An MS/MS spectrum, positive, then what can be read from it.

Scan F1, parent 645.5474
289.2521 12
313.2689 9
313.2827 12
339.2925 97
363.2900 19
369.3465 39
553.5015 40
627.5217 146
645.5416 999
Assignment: Composition C41H73O5+; not identified further. RT 7.9 min.

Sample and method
Species: Homo sapiens
This injection: material: plasma
Dataset: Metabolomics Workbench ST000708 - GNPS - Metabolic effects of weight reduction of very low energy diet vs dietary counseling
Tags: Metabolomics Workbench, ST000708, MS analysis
